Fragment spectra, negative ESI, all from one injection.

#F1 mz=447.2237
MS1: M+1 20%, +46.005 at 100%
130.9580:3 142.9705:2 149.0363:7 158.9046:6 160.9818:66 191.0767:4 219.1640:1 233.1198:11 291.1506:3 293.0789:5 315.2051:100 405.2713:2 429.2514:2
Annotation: The ion is C21H35O10-. This scan alone may not settle the call. Eluted at 51.9 min. CE 35.

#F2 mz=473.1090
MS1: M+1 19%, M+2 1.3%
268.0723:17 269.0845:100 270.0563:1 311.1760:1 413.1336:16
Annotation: The ion is C23H21O11-. This scan alone may not settle the call. Eluted at 51.8 min. CE 35.

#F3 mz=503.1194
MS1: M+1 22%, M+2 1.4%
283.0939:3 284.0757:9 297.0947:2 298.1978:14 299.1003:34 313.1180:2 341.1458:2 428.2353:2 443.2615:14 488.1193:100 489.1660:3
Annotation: Ion formula probably C24H23O12-. This scan alone may not settle the call. Some main peaks are unassigned, so the spectrum may be mixed. Eluted at 52.0 min. CE 35.

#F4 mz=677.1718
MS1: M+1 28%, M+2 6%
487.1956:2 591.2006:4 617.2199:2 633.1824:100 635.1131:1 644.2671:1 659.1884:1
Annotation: Neutral losses: CO2 to 633.1824. Tentative formulas, best first: C31H33O17-, score 0.83. If right, neutral C31H34O17, [M-H]-. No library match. Eluted at 51.7 min. CE 35.

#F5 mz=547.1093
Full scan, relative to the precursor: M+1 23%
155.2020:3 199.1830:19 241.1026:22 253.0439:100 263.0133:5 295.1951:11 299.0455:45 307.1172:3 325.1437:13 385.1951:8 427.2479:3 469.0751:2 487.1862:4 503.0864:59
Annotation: Ion formula probably C25H23O14-. This scan alone may not settle the call. Some main peaks are unassigned, so the spectrum may be mixed. Eluted at 51.7 min. CE 35.

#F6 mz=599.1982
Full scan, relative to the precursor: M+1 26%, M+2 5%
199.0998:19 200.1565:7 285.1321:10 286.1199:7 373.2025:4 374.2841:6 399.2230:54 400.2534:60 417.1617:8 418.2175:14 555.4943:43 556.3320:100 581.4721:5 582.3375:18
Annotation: Ion formula probably C27H35O15-. This scan alone may not settle the call. Some main peaks are unassigned, so the spectrum may be mixed. Eluted at 51.9 min. CE 35.

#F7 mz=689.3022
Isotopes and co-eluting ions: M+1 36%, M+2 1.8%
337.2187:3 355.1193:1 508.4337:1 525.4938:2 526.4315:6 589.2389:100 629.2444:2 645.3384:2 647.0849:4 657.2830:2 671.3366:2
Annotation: Tentative formulas, best first: C43H46O6P-, score 0.15. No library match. Eluted at 52.0 min. CE 35.

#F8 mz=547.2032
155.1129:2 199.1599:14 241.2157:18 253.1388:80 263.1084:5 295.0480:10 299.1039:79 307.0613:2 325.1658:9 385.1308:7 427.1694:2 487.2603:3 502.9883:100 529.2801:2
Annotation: The ion is C24H35O14-. This scan alone may not settle the call. Some main peaks are unassigned, so the spectrum may be mixed. The spectrum may be mixed. Eluted at 51.7 min. CE 35.

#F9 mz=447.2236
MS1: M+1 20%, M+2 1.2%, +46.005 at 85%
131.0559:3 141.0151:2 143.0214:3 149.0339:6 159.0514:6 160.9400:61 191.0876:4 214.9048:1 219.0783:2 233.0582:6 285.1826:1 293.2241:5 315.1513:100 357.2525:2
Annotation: The ion is C21H35O10-. This scan alone may not settle the call. Some main peaks are unassigned, so the spectrum may be mixed. Eluted at 52.0 min. CE 35.

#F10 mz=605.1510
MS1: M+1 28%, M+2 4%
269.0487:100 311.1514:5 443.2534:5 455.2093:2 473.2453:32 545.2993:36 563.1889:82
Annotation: The ion is C28H29O15-. This scan alone may not settle the call. Some main peaks are unassigned, so the spectrum may be mixed. Eluted at 51.8 min. CE 35.

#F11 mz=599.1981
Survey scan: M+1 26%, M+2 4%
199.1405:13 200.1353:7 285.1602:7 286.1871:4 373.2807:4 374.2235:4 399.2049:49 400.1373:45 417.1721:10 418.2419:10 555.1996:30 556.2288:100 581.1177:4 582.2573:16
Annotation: Ion formula probably C27H35O15-. This scan alone may not settle the call. Some main peaks are unassigned, so the spectrum may be mixed. Eluted at 52.0 min. CE 35.

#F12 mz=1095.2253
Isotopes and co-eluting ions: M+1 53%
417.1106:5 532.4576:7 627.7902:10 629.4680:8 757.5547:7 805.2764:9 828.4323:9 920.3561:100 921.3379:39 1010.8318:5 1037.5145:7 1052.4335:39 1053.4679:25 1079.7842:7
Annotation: Ion formula probably C50H47O28-. Some main peaks are unassigned, so the spectrum may be mixed. Eluted at 51.5 min. CE 35.

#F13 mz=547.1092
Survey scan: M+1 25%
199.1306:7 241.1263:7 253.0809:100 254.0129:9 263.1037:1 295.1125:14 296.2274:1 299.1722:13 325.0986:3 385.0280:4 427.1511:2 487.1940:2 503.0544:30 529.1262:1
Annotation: Ion formula probably C25H23O14-. This scan alone may not settle the call. Some main peaks are unassigned, so the spectrum may be mixed. Eluted at 51.5 min. CE 35.

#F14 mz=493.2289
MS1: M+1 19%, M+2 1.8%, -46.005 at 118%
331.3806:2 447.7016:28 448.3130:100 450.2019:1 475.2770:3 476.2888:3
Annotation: Ion formula probably C22H37O12-. This scan alone may not settle the call. Some main peaks are unassigned, so the spectrum may be mixed. Eluted at 52.0 min. CE 35.

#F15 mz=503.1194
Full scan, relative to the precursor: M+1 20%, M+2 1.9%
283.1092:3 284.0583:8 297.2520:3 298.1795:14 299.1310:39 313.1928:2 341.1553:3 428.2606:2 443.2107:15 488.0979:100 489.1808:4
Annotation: Ion formula probably C24H23O12-. Confidence 0.71. Eluted at 52.1 min. CE 35.
Peak assignments: 488.0979: C23H20O12-•

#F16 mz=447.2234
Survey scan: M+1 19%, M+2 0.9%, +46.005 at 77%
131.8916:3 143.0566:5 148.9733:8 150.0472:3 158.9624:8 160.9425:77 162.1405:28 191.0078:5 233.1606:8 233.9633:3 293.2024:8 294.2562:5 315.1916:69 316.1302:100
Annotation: The ion is C21H35O10-. This scan alone may not settle the call. Some main peaks are unassigned, so the spectrum may be mixed. Eluted at 52.1 min. CE 35.

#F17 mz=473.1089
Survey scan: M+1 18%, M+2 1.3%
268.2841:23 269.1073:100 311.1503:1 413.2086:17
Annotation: The ion is C23H21O11-. This scan alone may not settle the call. Some main peaks are unassigned, so the spectrum may be mixed. Eluted at 51.8 min. CE 35.

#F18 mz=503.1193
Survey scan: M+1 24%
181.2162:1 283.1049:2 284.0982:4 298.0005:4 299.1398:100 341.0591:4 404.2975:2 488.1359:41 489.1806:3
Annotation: The ion is C24H23O12-. This scan alone may not settle the call. Some main peaks are unassigned, so the spectrum may be mixed. Eluted at 51.6 min. CE 35.

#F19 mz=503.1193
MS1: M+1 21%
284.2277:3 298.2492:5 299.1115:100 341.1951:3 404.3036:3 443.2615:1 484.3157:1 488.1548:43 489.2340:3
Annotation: The ion is C24H23O12-. This scan alone may not settle the call. Eluted at 51.6 min. CE 35.

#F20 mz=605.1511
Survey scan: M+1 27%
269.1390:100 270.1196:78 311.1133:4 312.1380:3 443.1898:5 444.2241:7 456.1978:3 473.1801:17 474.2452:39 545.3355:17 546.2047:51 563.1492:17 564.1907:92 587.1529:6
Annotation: Ion formula probably C28H29O15-. This scan alone may not settle the call. Some main peaks are unassigned, so the spectrum may be mixed. Eluted at 51.9 min. CE 35.

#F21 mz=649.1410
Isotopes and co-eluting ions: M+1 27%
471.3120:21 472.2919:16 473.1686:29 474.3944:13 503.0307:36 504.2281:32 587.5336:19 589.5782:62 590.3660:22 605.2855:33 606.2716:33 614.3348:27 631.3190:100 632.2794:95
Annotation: Ion formula probably C29H29O17-. Some main peaks are unassigned, so the spectrum may be mixed. Eluted at 51.8 min. CE 35.

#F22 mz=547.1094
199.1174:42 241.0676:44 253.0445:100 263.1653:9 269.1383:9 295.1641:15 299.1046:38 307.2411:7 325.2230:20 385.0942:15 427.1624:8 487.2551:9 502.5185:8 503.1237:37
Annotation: Ion formula probably C25H23O14-. This scan alone may not settle the call. Some main peaks are unassigned, so the spectrum may be mixed. The spectrum may be mixed. Eluted at 51.7 min. CE 35.

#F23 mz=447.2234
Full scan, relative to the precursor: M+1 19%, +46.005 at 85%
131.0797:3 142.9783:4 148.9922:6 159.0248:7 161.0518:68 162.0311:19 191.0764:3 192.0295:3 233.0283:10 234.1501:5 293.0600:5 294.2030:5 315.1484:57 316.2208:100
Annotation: The ion is C21H35O10-. This scan alone may not settle the call. Some main peaks are unassigned, so the spectrum may be mixed. Eluted at 52.0 min. CE 35.

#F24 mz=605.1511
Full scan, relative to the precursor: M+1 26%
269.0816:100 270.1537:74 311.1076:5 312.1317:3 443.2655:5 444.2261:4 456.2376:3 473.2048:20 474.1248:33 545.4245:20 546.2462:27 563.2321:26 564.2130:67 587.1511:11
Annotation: Ion formula probably C28H29O15-. Some main peaks are unassigned, so the spectrum may be mixed. Eluted at 51.9 min. CE 35.

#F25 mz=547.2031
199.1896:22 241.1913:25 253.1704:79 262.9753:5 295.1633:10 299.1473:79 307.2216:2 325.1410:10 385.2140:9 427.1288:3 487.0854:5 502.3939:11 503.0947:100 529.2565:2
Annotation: The ion is C24H35O14-. This scan alone may not settle the call. Some main peaks are unassigned, so the spectrum may be mixed. The spectrum may be mixed. Eluted at 51.7 min. CE 35.

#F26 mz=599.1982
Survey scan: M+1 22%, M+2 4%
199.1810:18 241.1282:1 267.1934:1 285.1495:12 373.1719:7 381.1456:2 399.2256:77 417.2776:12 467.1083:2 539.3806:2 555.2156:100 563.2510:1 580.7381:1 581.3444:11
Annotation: Ion formula probably C27H35O15-. This scan alone may not settle the call. Some main peaks are unassigned, so the spectrum may be mixed. Eluted at 51.8 min. CE 35.

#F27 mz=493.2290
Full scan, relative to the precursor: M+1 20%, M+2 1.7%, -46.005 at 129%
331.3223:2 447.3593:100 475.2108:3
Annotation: Ion formula probably C22H37O12-. This scan alone may not settle the call. Some main peaks are unassigned, so the spectrum may be mixed. Eluted at 52.0 min. CE 35.

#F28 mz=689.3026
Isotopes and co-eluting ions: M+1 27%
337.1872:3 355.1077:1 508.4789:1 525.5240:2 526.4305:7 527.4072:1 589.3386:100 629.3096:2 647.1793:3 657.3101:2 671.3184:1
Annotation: Tentative formulas, best first: C43H43F2N2O2S-, score 0.24. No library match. Eluted at 51.9 min. CE 35.

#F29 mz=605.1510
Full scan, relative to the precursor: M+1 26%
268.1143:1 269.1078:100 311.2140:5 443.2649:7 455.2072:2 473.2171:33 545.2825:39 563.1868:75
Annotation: Ion formula probably C28H29O15-. This scan alone may not settle the call. Some main peaks are unassigned, so the spectrum may be mixed. Eluted at 51.8 min. CE 35.

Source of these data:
Listed for the study as a whole: Petroselinum crispum, blank sample
Instrument: LTQ-FT (Thermo Fisher Scientific)
Sample: treatment: greenhouse grown, 34S labeled; cultivar: Paramount; organism: Petroselinum crispum; tissue: shoot
Study: LC-MS analysis of parsley
Repository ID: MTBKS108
